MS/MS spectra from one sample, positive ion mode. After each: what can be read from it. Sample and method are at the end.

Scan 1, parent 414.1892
abundant (over 50%) | 184.0736 [C5H15NO4P+]
low abundance (up to 15%) | 395.3693; 292.0302; 289.9489; 216.0653; 205.0208; 181.0493 [C9H9O4+]; 133.0863 [C6H13O3+]; 127.0527; 125.0001; 95.0857; 89.0598 [C4H9O2+]; 86.0967 [C5H12N+]; 83.0856; 81.0706
Which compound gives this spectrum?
Tentatively the lipid LPC 8:1;O2 (C16H32NO9P, [M+H]+). (p = 0.76). Eluted at 117 s.

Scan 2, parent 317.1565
abundant (over 50%) | 317.1573 [C13H26NaO7+ (precursor)]; 259.1153 [C10H20NaO6+ (loss of C3H6O)]
low abundance (up to 15%) | 260.1190
Identity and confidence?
Best ion formula, uncertain: C13H26NaO7+. (p = 0.66). Eluted at 118 s.

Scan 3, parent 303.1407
abundant (over 50%) | 303.1417 [C12H24NaO7+ (precursor)]; 137.0599 [C8H9O2+ (loss of C4H15NaO5)]
less abundant (15 to 50%) | 151.0393 [C8H7O3+ (loss of C4H17NaO4)]; 123.0444 [C7H7O2+ (loss of C5H17NaO5)]
low abundance (up to 15%) | 293.1267; 275.1172; 275.0567; 259.0861; 257.0464; 185.2171; 147.0438 [C9H7O2+ (loss of C3H17NaO5)]; 138.0621; 120.9376; 95.0855; 72.9378; 55.0767
Identity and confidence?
Best ion formula, uncertain: C12H24NaO7+. (p = 0.57). Eluted at 119 s.

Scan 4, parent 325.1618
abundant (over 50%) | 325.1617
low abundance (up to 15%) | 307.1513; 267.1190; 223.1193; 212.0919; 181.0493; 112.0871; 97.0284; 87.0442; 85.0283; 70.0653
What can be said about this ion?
Neutral losses: H2O to 307.1513. Candidate ion formulas, none certain: C13H21N6O4+, score 0.86. If right, neutral C13H20N6O4, [M+H]+. Under C13H21N6O4+: peaks explained: 307.1513 C13H19N6O3+, 223.1193 C10H15N4O2+, 212.0919 C10H14NO4+, 181.0493 C9H9O4+, 112.0871 C5H10N3+, 97.0284 C5H5O2+, 87.0442 C4H7O2+, 85.0283 C4H5O2+, 70.0653 C4H8N+. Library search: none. Eluted at 119 s.

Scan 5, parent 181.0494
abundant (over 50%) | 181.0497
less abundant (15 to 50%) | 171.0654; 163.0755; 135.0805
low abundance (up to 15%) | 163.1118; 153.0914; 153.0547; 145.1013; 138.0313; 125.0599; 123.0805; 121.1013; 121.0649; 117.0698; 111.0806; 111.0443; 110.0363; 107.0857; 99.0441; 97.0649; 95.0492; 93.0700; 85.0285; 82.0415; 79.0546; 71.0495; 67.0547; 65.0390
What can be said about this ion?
The ion is C9H9O4+. Eluted at 121 s.

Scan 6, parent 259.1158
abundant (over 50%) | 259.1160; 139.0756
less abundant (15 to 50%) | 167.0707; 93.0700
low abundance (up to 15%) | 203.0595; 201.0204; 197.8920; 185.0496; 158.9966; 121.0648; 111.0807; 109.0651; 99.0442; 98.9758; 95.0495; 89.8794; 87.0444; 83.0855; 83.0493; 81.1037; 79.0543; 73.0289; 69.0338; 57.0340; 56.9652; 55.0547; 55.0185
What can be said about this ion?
By mass alone: 121.0648 C8H9O+, 109.0651 C7H9O+, 99.0442 C5H7O2+, 95.0495 C6H7O+, 93.0700 C7H9+, 83.0855 C6H11+, 79.0543 C6H7+, 73.0289 C3H5O2+, 69.0338 C4H5O+, 57.0340 C3H5O+, 55.0547 C4H7+. No confident formula. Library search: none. Eluted at 122 s.

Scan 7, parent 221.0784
abundant (over 50%) | 221.0789 [C10H14NaO4+ (precursor)]
low abundance (up to 15%) | 203.1076; 179.1066; 179.0704 [C10H11O3+ (loss of H3NaO)]; 175.1119; 175.0762; 163.1116; 163.0754 [C10H11O2+ (loss of H3NaO2)]; 161.0963; 161.0600 [C10H9O2+ (loss of H5NaO2)]; 151.1122; 147.0810 [C10H11O+ (loss of H3NaO3)]; 145.1011; 136.1123; 135.0802 [C9H11O+ (loss of CH3NaO3)]; 133.1015; 123.0810 [C8H11O+ (loss of C2H3NaO3)]; 123.0441 [C7H7O2+ (loss of C3H7NaO2)]; 121.0650 [C8H9O+ (loss of C2H5NaO3)]; 119.0855 [C9H11+ (loss of CH3NaO4)]; 109.0648 [C7H9O+ (loss of C3H5NaO3)]; 107.0856 [C8H11+ (loss of C2H3NaO4)]; 105.0700 [C8H9+ (loss of C2H5NaO4)]; 95.0493 [C6H7O+ (loss of C4H7NaO3)]; 93.0701 [C7H9+ (loss of C3H5NaO4)]; 87.0441 [C4H7O2+ (loss of C6H7NaO2)]; 84.9597; 67.0545 [C5H7+ (loss of C5H7NaO4)]
Best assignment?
Likely formula C10H14O4 ([M+Na]+, ion C10H14NaO4+). (p = 0.76). Eluted at 122 s.

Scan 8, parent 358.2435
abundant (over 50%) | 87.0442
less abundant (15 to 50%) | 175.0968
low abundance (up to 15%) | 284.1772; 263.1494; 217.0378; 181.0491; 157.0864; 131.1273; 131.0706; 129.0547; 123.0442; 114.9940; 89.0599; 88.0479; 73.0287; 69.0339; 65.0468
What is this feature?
By mass alone: 131.0706 C6H11O3+, 87.0442 C4H7O2+. No confident formula. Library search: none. Eluted at 122 s.

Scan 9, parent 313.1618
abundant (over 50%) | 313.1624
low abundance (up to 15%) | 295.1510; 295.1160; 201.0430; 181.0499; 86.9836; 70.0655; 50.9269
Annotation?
Neutral losses: H2O to 295.1510. By mass alone: 70.0655 C4H8N+. Possible markers: 70.0655 (proline immonium). No confident formula. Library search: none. Eluted at 123 s.

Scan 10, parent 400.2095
abundant (over 50%) | 184.0738 [C5H15NO4P+]
low abundance (up to 15%) | 400.2048; 177.0053; 139.0952; 118.9635; 86.0967 [C5H12N+]
What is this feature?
Tentatively the lipid LPC 8:0;O (C16H34NO8P, [M+H]+). This scan alone may not settle the call. (p = 0.80). Eluted at 123 s.

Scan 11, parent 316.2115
abundant (over 50%) | 102.0915 [C5H12NO+]
less abundant (15 to 50%) | 316.2120 [C16H30NO5+ (precursor)]; 123.1170 [C9H15+ (loss of C7H15NO5)]
low abundance (up to 15%) | 284.1012; 283.0967; 259.1154; 184.1702; 133.0496; 128.1071 [C7H14NO+ (loss of C9H16O4)]; 115.0388; 103.0947; 95.0858; 84.0810; 81.0701 [C6H9+]; 62.0605 [C2H8NO+]
Which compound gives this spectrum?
Likely formula C16H29NO5 ([M+H]+, ion C16H30NO5+). Likely class: Fatty Acyls. (p = 0.90). Eluted at 123 s.
Structure candidates for C16H29NO5 [M+H]+, most likely first: 0.11 COC(=O)CCC(=O)OCCN1C(C)(C)CC(O)CC1(C)C | 0.03 CC1(C)CC(OC(=O)CCCC(=O)O)CC(C)(C)N1CCO (in silico) | 0.03 COC(=O)CCC(=O)OC1CC(C)(C)N(CCO)C(C)(C)C1 (in silico) | 0.83 something else

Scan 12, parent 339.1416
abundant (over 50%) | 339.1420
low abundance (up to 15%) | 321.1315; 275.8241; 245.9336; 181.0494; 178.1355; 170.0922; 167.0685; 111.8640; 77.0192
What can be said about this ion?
Neutral losses: H2O to 321.1315. By mass alone: 170.0922 C7H12N3O2+. No confident formula. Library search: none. Eluted at 124 s.

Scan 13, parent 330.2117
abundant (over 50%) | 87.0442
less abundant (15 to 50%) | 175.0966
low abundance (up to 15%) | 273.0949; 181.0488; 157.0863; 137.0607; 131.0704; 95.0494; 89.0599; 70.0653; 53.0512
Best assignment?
By mass alone: 131.0704 C6H11O3+, 87.0442 C4H7O2+. No confident formula. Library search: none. Eluted at 125 s.

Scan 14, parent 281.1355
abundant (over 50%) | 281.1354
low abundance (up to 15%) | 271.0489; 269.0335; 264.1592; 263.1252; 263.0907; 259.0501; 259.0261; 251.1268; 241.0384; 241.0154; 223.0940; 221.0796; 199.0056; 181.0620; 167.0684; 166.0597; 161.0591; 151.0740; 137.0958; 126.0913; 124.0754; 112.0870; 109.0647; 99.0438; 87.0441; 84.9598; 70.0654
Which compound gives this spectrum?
Best ion formula, uncertain: C13H22NaO5+. This ion alone may not settle the call. Eluted at 126 s.

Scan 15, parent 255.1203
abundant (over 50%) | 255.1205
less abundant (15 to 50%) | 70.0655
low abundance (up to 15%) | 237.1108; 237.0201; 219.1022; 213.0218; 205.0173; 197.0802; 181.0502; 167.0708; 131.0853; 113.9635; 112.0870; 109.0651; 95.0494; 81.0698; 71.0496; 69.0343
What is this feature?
Neutral losses: H2O to 237.1108. By mass alone: 112.0870 C5H10N3+, 70.0655 C4H8N+. Possible markers: 70.0655 (proline immonium). No confident formula. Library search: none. Eluted at 126 s.

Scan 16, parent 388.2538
abundant (over 50%) | 87.0442 [C4H7O2+]
less abundant (15 to 50%) | 131.0703 [C6H11O3+]; 89.0600 [C4H9O2+]
low abundance (up to 15%) | 302.0811; 219.1233; 133.0862 [C6H13O3+]; 101.0744; 91.0633; 90.0455
Annotation?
Tentatively Octaethylene glycol, OCCOCCOCCOCCOCCOCCOCCOCCO (C16H34O9, [M+NH4]+). Likely class: Organooxygen compounds. (p = 0.64). Eluted at 127 s.
Structure candidates for C16H34O9 [M+NH4]+, most likely first: 0.64 Octaethylene glycol, OCCOCCOCCOCCOCCOCCOCCOCCO | 0.36 something else

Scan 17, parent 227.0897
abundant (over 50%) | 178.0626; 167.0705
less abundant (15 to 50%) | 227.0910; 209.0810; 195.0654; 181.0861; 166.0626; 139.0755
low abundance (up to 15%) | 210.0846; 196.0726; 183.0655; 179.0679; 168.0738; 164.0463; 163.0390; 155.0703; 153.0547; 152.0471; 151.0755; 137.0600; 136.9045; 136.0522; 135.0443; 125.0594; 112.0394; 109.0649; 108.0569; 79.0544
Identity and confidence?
By mass alone: 155.0703 C8H11O3+, 137.0600 C8H9O2+, 109.0649 C7H9O+. No confident formula. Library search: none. Eluted at 128 s.

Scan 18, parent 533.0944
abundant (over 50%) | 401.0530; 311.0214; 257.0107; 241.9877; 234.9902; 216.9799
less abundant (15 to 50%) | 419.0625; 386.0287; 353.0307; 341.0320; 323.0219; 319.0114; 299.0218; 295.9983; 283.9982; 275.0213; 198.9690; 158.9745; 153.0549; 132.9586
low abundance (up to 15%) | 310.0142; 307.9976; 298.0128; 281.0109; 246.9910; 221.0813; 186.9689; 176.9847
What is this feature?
Neutral losses: C5H8O4 to 401.0530, C6H12O6 to 353.0307. By mass alone: 153.0549 C8H9O3+. Candidate ion formulas, none certain: C21H25O14S+, score 0.12. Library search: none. Eluted at 129 s.

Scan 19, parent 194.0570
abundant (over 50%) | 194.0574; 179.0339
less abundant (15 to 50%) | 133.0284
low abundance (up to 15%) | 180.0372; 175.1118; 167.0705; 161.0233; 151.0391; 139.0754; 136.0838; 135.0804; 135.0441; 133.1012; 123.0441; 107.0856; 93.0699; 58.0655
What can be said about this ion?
Reads as calcium adduct ion (CaC4H14N2O4+). (p = 0.63). Eluted at 130 s.

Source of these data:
Acquired on: Q Exactive
Method: C18 RP-UHPLC Q Exactive positive
Run type: blank
Data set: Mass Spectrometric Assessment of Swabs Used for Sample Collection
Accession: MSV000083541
